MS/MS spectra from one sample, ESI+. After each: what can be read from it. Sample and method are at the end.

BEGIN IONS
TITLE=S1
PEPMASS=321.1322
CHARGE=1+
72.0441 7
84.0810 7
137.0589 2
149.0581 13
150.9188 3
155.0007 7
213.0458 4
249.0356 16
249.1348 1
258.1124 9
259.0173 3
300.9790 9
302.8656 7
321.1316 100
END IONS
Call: Fragments with one fitting formula: 84.0810 C5H10N+, 72.0441 C3H6NO+. RT 213 s.

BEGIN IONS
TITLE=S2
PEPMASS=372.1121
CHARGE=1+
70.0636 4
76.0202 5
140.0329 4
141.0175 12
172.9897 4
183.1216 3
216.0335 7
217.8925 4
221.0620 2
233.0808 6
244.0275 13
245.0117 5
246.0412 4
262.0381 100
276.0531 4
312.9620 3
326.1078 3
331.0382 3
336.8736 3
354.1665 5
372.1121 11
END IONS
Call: C16H22NO7S+; most likely C16H21NO7S as [M+H]+. No structure assigned. Likely class: Carboxylic acids and derivatives. This scan alone may not settle the call. Estimated probability 0.88. RT 156 s.
Assigned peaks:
- 372.1121: C16H22NO7S+ (precursor)
- 276.0531: C10H14NO6S+ loss of C6H8O
- 262.0381: C9H12NO6S+
- 246.0412: C9H12NO5S+
- 245.0117: C9H9O6S+
- 244.0275: C9H10NO5S+
- 233.0808: C13H13O4+
- 172.9897: C6H5O4S+
- 141.0175: C6H5O4+
- 140.0329: C6H6NO3+

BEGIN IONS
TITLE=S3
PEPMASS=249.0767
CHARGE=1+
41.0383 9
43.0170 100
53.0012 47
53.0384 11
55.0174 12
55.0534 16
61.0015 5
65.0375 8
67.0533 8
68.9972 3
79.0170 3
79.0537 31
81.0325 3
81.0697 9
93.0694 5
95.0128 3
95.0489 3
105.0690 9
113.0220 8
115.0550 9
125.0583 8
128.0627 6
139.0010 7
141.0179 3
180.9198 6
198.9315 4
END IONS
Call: C13H13O5+; most likely C13H12O5 as [M+H]+. No structure assigned. Estimated probability 0.89. RT 139 s.
Assigned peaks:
- 125.0583: C7H9O2+
- 113.0220: C5H5O3+
- 105.0690: C8H9+
- 93.0694: C7H9+
- 81.0697: C6H9+
- 79.0537: C6H7+
- 67.0533: C5H7+
- 65.0375: C5H5+
- 55.0534: C4H7+
- 55.0174: C3H3O+
- 53.0384: C4H5+
- 53.0012: C3HO+
- 43.0170: C2H3O+
- 41.0383: C3H5+

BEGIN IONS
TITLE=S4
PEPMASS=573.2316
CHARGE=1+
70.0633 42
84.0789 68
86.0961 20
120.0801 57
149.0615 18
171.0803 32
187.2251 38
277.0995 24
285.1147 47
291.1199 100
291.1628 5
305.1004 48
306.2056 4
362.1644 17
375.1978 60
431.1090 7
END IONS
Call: Fragments with one fitting formula: 120.0801 C8H10N+, 86.0961 C5H12N+. RT 222 s.

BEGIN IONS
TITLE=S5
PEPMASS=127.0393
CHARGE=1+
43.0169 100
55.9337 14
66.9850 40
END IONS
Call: Ion formula C6H7O3+; adduct and structure open. Possibly formed in the source. Estimated probability 0.94. RT 153 s.
Assigned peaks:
- 43.0169: C2H3O+ loss of C4H4O2

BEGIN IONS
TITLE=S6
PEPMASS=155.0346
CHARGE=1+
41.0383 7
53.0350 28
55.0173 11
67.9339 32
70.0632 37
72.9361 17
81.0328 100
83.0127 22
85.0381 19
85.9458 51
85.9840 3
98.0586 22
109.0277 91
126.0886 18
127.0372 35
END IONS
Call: Neutral losses: CH2O2 to 109.0277, C2H2O3 to 81.0328. Fragments with one fitting formula: 83.0127 C4H3O2+, 55.0173 C3H3O+, 41.0383 C3H5+. RT 156 s.

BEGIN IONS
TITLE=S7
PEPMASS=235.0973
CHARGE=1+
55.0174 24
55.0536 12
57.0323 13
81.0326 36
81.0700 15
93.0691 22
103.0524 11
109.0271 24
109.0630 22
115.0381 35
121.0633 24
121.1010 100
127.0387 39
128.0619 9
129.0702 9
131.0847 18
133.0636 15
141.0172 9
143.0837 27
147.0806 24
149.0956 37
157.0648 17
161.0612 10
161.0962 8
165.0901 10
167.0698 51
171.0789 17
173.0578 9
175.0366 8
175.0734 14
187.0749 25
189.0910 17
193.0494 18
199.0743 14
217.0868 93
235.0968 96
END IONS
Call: C13H15O4+; most likely C13H14O4 as [M+H]+. No structure assigned. Estimated probability 0.89. RT 231 s.
Possible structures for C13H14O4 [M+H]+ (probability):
- 14% CC1OC(=O)C2=C1OC1C=CCC(C)(C1)C2=O
- 86% something else
Assigned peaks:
- 235.0968: C13H15O4+ (precursor)
- 199.0743: C13H11O2+ loss of 2 H2O
- 193.0494: C10H9O4+ loss of C3H6
- 189.0910: C12H13O2+ loss of CH2O2
- 187.0749: C12H11O2+ loss of CH4O2
- 171.0789: C12H11O+ loss of CH2O2 + H2O
- 167.0698: C9H11O3+ loss of C4H4O
- 165.0901: C10H13O2+ loss of C3H2O2
- 161.0962: C11H13O+ loss of C2H2O3
- 157.0648: C11H9O+ loss of C2H6O3
- 149.0956: C10H13O+ loss of C3H2O3
- 147.0806: C10H11O+ loss of C3H4O3
- 141.0172: C6H5O4+ loss of C7H10
- 133.0636: C9H9O+
- 131.0847: C10H11+
- 129.0702: C10H9+
- 127.0387: C6H7O3+
- 121.1010: C9H13+
- 121.0633: C8H9O+
- 115.0381: C5H7O3+
- 109.0271: C6H5O2+
- 93.0691: C7H9+
- 81.0700: C6H9+
- 81.0326: C5H5O+
- 57.0323: C3H5O+
- 55.0536: C4H7+
- 55.0174: C3H3O+

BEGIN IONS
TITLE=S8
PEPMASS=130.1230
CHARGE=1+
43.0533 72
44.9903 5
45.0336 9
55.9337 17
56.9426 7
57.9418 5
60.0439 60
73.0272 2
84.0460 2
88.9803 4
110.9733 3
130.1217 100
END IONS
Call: C7H16NO+; most likely C7H15NO as [M+H]+. No structure assigned. Estimated probability 0.87. RT 197 s.
Assigned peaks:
- 130.1217: C7H16NO+ (precursor)
- 60.0439: C2H6NO+ loss of C5H10
- 45.0336: C2H5O+ loss of C5H11N
- 43.0533: C3H7+ loss of C4H9NO

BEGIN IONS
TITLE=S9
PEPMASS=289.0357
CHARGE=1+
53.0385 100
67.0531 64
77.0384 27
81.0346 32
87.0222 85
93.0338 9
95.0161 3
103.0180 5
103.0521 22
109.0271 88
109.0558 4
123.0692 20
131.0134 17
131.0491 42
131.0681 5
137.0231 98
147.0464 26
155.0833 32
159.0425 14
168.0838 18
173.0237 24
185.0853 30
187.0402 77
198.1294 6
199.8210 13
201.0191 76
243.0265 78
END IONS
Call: C14H9O7+; most likely C14H8O7 as [M+H]+. No structure assigned. RT 238 s.

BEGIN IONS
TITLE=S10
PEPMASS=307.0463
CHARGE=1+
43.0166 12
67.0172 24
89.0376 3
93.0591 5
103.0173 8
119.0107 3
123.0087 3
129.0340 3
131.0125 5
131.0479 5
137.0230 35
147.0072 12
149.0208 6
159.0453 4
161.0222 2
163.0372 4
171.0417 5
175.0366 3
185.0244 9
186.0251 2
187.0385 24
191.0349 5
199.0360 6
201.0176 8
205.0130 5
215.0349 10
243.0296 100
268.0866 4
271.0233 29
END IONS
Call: C14H11O8+; most likely C14H10O8 as [M+H]+. No structure assigned. Estimated probability 0.92. RT 239 s.
Possible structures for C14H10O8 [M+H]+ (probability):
- 18% CC(=O)C=C(O)c1coc2cc(O)c(O)c(C(=O)O)c2c1=O
- 82% something else
Assigned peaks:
- 187.0385: C11H7O3+
- 137.0230: C7H5O3+
- 131.0479: C9H7O+
- 67.0172: C4H3O+

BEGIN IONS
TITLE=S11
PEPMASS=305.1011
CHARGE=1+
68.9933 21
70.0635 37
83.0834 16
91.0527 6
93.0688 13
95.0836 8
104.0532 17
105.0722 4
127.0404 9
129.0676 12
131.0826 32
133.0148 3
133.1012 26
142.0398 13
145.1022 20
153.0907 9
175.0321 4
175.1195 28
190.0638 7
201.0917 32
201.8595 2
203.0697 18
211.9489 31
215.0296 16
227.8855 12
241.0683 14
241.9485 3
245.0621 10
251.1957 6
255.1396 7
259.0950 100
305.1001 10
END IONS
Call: Neutral losses: C6H8O6 to 129.0676. Fragments with one fitting formula: 133.1012 C10H13+, 93.0688 C7H9+. RT 239 s.

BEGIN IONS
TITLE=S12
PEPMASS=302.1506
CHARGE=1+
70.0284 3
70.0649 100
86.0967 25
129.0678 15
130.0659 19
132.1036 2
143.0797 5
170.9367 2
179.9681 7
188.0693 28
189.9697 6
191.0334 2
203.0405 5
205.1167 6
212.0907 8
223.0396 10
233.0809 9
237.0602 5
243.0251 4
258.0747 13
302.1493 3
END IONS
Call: C16H20N3O3+; most likely C16H19N3O3 as [M+H]+. No structure assigned. Estimated probability 0.89. RT 157 s.
Possible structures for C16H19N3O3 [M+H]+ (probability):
- 13% prolyltryptophan, O=C(O)C(Cc1c[nH]c2ccccc12)NC(=O)C1CCCN1
- 87% something else
Assigned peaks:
- 302.1493: C16H20N3O3+ (precursor)
- 188.0693: C11H10NO2+
- 86.0967: C5H12N+
- 70.0649: C4H8N+

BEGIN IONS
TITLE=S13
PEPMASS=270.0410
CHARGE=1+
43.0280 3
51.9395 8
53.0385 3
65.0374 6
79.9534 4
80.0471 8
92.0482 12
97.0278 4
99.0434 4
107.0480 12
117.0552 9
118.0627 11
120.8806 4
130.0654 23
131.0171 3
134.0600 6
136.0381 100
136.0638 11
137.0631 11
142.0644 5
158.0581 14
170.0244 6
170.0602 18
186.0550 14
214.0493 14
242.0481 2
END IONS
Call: Ion formula C14H8NO5+; adduct and structure open. Another ion of the same compound would help confirm this. RT 110 s.

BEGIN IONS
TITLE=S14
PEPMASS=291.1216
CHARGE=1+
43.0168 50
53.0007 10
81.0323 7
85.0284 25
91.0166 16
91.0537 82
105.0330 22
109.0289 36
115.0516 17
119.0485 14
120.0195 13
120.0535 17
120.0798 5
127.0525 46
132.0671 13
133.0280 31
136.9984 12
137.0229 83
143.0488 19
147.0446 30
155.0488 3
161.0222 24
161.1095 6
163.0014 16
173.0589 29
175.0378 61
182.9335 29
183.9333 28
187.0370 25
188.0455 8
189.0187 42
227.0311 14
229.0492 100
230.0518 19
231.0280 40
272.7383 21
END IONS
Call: Ion formula probably C14H20NaO5+. Estimated probability 0.53. RT 221 s.
Assigned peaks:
- 187.0370: C9H8NaO3+
- 173.0589: C11H9O2+
- 143.0488: C10H7O+
- 137.0229: C7H5O3+
- 133.0280: C8H5O2+
- 120.0195: C7H4O2+•
- 119.0485: C8H7O+
- 109.0289: C6H5O2+
- 105.0330: C7H5O+
- 91.0537: C7H7+
- 85.0284: C4H5O2+
- 81.0323: C5H5O+
- 43.0168: C2H3O+

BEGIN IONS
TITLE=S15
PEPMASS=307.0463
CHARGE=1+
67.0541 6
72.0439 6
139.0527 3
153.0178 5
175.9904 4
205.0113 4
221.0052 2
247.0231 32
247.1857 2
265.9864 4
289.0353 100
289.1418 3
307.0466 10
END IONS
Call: Ion formula probably C14H11O8+. This scan alone may not settle the call. RT 198 s.

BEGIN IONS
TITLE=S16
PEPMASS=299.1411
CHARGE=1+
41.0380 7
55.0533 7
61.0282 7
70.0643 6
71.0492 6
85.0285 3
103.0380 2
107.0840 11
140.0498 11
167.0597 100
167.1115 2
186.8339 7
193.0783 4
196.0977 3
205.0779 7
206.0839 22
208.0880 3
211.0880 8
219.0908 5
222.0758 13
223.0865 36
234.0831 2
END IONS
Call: C17H19N2O3+; most likely C17H18N2O3 as [M+H]+. No structure assigned. This scan alone may not settle the call. Estimated probability 0.92. RT 216 s.
Assigned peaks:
- 223.0865: C14H11N2O+ loss of C3H8O2
- 219.0908: C15H11N2+ loss of C2H8O3
- 206.0839: C14H10N2+•
- 167.0597: C11H7N2+
- 140.0498: C10H6N+
- 71.0492: C4H7O+
- 70.0643: C4H8N+
- 61.0282: C2H5O2+
- 55.0533: C4H7+
- 41.0380: C3H5+

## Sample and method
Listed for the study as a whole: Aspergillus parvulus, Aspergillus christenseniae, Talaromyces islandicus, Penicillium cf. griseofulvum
MS platform: 6545 Q-TOF LC/MS
Study: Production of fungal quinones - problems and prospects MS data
